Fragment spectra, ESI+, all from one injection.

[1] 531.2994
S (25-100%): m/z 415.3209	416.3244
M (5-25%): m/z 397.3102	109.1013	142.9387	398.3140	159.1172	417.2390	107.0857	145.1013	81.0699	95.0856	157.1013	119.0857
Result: C27H47O8S+; most likely C27H46O8S as [M+H]+. No structure assigned. Retention 226 s.

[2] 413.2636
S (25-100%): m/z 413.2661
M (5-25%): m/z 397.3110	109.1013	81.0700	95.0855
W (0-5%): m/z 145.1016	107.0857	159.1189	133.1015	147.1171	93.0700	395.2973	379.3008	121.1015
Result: C24H38NaO4+; most likely C24H38O4 as [M+Na]+. No structure assigned. Likely class: Steroids and steroid derivatives. (p = 0.84). Retention 227 s.
Ranked candidates for C24H38O4 [M+Na]+: Apocholic acid, CC(CCC(=O)O)C1CCC2=C3CCC4CC(O)CCC4(C)C3CC(O)C21C, p=0.18; CC(CCC(=O)O)C1CCC2C3CC(=O)C4CC(O)CCC4(C)C3CCC12C, p=0.10; 3a,7k-chenodeoxy-cholic-acid, CC(CCC(=O)O)C1CCC2C3C(=O)CC4CC(O)CCC4(C)C3CCC12C, p=0.08; 3beta-Hydroxy-11-oxo-5beta-cholan-24-oic Acid, CC(CCC(=O)O)C1CCC2C3CCC4CC(O)CCC4(C)C3C(=O)CC12C, p=0.03; something else, p=0.61

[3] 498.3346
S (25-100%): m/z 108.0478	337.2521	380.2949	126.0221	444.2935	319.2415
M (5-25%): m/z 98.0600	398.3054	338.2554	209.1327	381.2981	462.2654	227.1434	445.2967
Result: No annotation. Retention 228 s.

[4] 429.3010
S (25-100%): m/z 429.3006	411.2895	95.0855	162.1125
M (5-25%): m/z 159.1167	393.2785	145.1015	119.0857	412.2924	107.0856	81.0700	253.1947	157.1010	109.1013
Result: Composition C27H41O4+; not identified further. A better scan would help confirm this. (p = 0.97). Retention 229 s.

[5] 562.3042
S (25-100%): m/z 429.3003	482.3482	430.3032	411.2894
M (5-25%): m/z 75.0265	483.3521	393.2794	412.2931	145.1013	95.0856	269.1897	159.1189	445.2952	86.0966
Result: Best ion formula, uncertain: C27H48NO9S+. Retention 230 s.

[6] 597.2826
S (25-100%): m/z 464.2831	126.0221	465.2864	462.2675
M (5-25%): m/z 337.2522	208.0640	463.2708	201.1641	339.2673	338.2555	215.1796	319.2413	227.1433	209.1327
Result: [M+NH4]+ of C26H45NO9S2; best candidate, uncertain: Taurochenodeoxycholic acid 3-sulfate, CC(CCC(=O)NCCS(=O)(=O)O)C1CCC2C3C(O)CC4CC(OS(=O)(=O)O)CCC4(C)C3CCC12C. A better scan would help confirm this. (p = 0.57). Retention 230 s.
Ranked candidates for C26H45NO9S2 [M+NH4]+: Taurochenodeoxycholic acid 3-sulfate, CC(CCC(=O)NCCS(=O)(=O)O)C1CCC2C3C(O)CC4CC(OS(=O)(=O)O)CCC4(C)C3CCC12C, p=0.57; taurodeoxycholic acid 3-sulfate, CC(CCC(=O)NCCS(=O)(=O)O)C1CCC2C3CCC4CC(OS(=O)(=O)O)CCC4(C)C3CC(O)C12C, p=0.03; something else, p=0.40

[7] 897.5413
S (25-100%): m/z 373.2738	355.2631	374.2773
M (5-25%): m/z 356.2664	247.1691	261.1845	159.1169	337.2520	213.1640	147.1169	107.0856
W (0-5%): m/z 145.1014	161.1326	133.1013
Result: By mass alone: 159.1169 C12H15+, 147.1169 C11H15+, 107.0856 C8H11+. Retention 231 s.

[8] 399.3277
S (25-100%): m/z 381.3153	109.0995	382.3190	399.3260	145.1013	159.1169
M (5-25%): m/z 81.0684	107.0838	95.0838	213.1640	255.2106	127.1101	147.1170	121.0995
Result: C27H43O2+; most likely C27H46O4 as [M+H-2H2O]+. No structure assigned. Likely class: Steroids and steroid derivatives. A better scan would help confirm this. (p = 0.76). Retention 233 s.

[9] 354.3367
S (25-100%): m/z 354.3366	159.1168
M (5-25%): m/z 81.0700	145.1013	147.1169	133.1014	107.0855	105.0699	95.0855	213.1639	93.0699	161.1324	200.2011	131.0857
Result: Candidate ion formulas, none certain: C22H44NO2+ (score 0.54, explains 91%). The first would be C22H43NO2 as [M+H]+. By mass alone: 147.1169 C11H15+, 145.1013 C11H13+, 133.1014 C10H13+, 107.0855 C8H11+, 105.0699 C8H9+, 95.0855 C7H11+, 93.0699 C7H9+, 81.0700 C6H9+. Retention 234 s.

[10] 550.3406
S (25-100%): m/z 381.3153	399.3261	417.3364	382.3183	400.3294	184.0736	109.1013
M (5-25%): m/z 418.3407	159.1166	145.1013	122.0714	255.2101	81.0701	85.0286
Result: C27H52NO8S+; most likely C27H48O8S as [M+NH4]+. No structure assigned. Retention 234 s.

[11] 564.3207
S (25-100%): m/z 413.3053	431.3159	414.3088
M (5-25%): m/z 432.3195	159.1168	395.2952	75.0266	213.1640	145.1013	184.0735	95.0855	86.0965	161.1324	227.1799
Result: C27H50NO9S+; most likely C27H46O9S as [M+NH4]+. No structure assigned. Retention 235 s.

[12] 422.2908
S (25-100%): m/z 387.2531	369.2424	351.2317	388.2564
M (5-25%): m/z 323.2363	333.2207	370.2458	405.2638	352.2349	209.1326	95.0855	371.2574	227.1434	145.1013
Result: Tentatively 3a-7,12-diketo-cholanic-acid, CC(CCC(=O)O)C1CCC2C3C(=O)CC4CC(O)CCC4(C)C3CC(=O)C12C or a related isomer (C24H36O5, [M+NH4]+). Likely class: Steroids and steroid derivatives. (p = 0.66). Retention 235 s.
Ranked candidates for C24H36O5 [M+NH4]+: 3a-7,12-diketo-cholanic-acid, CC(CCC(=O)O)C1CCC2C3C(=O)CC4CC(O)CCC4(C)C3CC(=O)C12C, p=0.34; 3alpha-Hydroxy-1,7-dioxo-5beta-cholan-24-oic Acid, CC(CCC(=O)O)C1CCC2C3C(=O)CC4CC(O)CC(=O)C4(C)C3CCC12C, p=0.05; CC(CCC(=O)O)C1CCC2C3CC(=O)C4CC(=O)CCC4(C)C3CC(O)C12C, p=0.03; something else, p=0.58

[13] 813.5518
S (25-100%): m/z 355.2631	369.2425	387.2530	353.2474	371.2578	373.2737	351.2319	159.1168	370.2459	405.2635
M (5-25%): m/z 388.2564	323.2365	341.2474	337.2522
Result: Best ion formula, uncertain: C48H77O10+. Likely class: Steroids and steroid derivatives. (p = 0.79). Retention 237 s.

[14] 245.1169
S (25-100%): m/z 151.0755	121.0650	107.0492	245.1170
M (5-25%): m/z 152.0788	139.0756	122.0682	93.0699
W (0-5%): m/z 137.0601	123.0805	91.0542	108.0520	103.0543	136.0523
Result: [M+H]+ of C15H16O3; probably Batatasin IV, COc1cc(O)cc(CCc2ccccc2O)c1 or a near isomer. Likely class: Stilbenes. (p = 0.85). Retention 237 s.
Ranked candidates for C15H16O3 [M+H]+: Batatasin IV, COc1cc(O)cc(CCc2ccccc2O)c1, p=0.42; COc1cc(O)cc(CCc2ccc(O)cc2)c1, p=0.23; batatasin III, COc1cc(O)cc(CCc2cccc(O)c2)c1, p=0.09; something else, p=0.26

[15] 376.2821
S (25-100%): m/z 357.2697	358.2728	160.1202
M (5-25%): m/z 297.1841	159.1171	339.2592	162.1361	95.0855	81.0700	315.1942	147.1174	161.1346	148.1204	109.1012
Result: Best ion formula, uncertain: C23H38NO3+. Retention 239 s.

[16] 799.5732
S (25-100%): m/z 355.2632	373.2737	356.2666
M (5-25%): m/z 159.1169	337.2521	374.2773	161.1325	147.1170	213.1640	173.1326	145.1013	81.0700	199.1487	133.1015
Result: Best ion formula, uncertain: C48H79O9+. Another ion of the same compound would help confirm this. (p = 0.75). Retention 239 s.

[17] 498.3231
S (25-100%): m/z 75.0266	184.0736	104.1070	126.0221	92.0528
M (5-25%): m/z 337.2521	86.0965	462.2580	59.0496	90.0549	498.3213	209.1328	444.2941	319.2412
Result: Candidate ion formulas, none certain: C27H48NO5S+ (score 0.51, explains 96%). The first would be C27H47NO5S as [M+H]+. Mass differences fit 3 H2O to 444.2941. By mass alone: 104.1070 C5H14NO+, 90.0549 C3H8NO2+, 86.0965 C5H12N+, 59.0496 C3H7O+. Commonly read as 104.1070 (choline), though other structures fit. Retention 241 s.

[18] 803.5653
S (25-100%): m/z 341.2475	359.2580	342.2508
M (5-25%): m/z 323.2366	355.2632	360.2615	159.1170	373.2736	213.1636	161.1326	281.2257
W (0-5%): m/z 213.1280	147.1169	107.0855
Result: By mass alone: 161.1326 C12H17+, 159.1170 C12H15+. Retention 241 s.

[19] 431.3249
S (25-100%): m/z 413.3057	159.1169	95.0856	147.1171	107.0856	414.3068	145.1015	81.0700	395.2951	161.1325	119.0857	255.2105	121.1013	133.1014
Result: Best ion formula, uncertain: C26H43N2O3+. Another ion of the same compound would help confirm this. (p = 0.62). Retention 241 s.

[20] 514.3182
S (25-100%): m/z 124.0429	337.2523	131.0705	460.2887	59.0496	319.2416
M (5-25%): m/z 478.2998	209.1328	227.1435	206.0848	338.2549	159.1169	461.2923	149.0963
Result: Tentatively CC(CCC(=O)NCCS(C)(=O)=O)C1CCC2C3C(O)CC4CC(O)CCC4(C)C3CC(O)C12C or a related isomer (C27H47NO6S, [M+H]+). Likely class: Steroids and steroid derivatives. (p = 0.51). Retention 242 s.
Ranked candidates for C27H47NO6S [M+H]+: CC(CCC(=O)NCCS(C)(=O)=O)C1CCC2C3C(O)CC4CC(O)CCC4(C)C3CC(O)C12C, p=0.25; CC(CCC(=O)NCCS(C)(=O)=O)C1CCC2C3C(O)C(O)C4CC(O)CCC4(C)C3CCC12C (in silico), p=0.06; something else, p=0.69

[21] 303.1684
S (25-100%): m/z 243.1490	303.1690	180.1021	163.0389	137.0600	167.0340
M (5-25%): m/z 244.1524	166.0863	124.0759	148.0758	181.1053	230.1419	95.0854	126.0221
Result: C17H23N2O3+; most likely C17H22N2O3 as [M+H]+. No structure assigned. A better scan would help confirm this. (p = 0.89). Retention 242 s.
Ranked candidates for C17H22N2O3 [M+H]+: CCC1=C(C)C(=O)NC1=Cc1[nH]c(C)c(CCC(=O)O)c1C, p=0.13; something else, p=0.87

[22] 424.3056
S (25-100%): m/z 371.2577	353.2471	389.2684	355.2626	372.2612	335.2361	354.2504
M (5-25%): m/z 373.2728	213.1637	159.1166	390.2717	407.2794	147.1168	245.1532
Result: [M+NH4]+ of C24H38O5; best candidate, uncertain: 3-alpha-7-beta-12-keto, CC(CCC(=O)O)C1CCC2C3C(O)CC4CC(O)CCC4(C)C3CC(=O)C12C. Likely class: Steroids and steroid derivatives. (p = 0.53). Retention 244 s.
Ranked candidates for C24H38O5 [M+NH4]+: 3-alpha-7-beta-12-keto, CC(CCC(=O)O)C1CCC2C3C(O)CC4CC(O)CCC4(C)C3CC(=O)C12C, p=0.53; CC(CCC(=O)O)C1CCC2C3C(=O)CC4CC(O)CCC4(C)C3C(O)CC12C, p=0.08; 3alpha,12beta-Dihydroxy-11-oxo-5beta-cholan-24-oic Acid, CC(CCC(=O)O)C1CCC2C3CCC4CC(O)CCC4(C)C3C(=O)C(O)C12C, p=0.07; CC(CCC(=O)O)C1CCC2C3CC(O)C4CC(O)CCC4(C)C3CC(=O)C12C, p=0.04; CC(CCC(=O)O)C1CCC2C3C(=O)C(O)C4CC(O)CCC4(C)C3CCC12C, p=0.04; something else, p=0.24

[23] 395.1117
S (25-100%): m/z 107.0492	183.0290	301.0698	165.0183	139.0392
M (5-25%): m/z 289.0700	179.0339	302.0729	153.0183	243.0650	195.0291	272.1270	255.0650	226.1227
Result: C22H19O7+; most likely C22H18O7 as [M+H]+. No structure assigned. Likely class: Diarylheptanoids. (p = 0.99). Retention 244 s.
Ranked candidates for C22H18O7 [M+H]+: O=C1c2c(O)cc(O)c(Cc3ccccc3O)c2OC(c2ccc(O)cc2)C1O (in silico), p=0.11; Gericudranin E, O=C1c2c(cc(O)c(Cc3ccc(O)cc3)c2O)OC(c2ccc(O)cc2)C1O, p=0.04; O=C1c2c(cc(O)c(Cc3ccccc3O)c2O)OC(c2ccc(O)cc2)C1O (in silico), p=0.03; something else, p=0.82

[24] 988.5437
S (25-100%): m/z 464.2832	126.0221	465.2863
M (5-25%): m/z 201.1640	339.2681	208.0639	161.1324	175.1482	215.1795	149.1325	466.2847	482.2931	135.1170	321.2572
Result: By mass alone: 161.1324 C12H17+, 149.1325 C11H17+, 135.1170 C10H15+. Retention 245 s.

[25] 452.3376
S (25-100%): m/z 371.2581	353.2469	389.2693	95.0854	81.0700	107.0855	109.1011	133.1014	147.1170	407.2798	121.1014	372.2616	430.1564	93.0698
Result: Best ion formula, uncertain: C26H46NO5+. (p = 0.74). Retention 245 s.

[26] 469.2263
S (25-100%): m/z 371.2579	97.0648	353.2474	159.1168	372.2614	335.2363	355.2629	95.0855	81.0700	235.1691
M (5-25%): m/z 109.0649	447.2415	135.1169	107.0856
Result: C24H37O7S+; most likely C24H36O7S as [M+H]+. No structure assigned. Likely class: Steroids and steroid derivatives. (p = 0.89). Retention 245 s.

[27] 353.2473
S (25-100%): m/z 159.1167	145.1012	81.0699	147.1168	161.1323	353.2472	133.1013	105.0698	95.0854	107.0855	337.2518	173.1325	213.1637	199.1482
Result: Composition C24H33O2+; not identified further. A better scan would help confirm this. (p = 0.98). Retention 246 s.

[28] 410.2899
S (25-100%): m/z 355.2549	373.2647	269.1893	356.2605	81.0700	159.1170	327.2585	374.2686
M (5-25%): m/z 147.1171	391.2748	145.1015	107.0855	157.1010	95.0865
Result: Composition C23H40NO5+; not identified further. A better scan would help confirm this. Retention 246 s.

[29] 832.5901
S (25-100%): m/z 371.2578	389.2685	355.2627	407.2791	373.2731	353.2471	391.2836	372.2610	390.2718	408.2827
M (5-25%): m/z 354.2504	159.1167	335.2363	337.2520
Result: By mass alone: 159.1167 C12H15+. Retention 247 s.

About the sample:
Source: Mus musculus
Instrument: Q-Exactive
Preparation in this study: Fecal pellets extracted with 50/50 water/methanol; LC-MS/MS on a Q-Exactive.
Genotype: LDLR knockout
Material: feces
Time: collection 4
Latitude and longitude as deposited: 32.84 N, 117.26 W
Extract: 50/50 water/methanol
Treatment: room air control
Medium: high-fat diet
Setting: On counter
Cage: 11
Dose: 4 weeks
Data set: Mouse Fecal Metabolites
Repository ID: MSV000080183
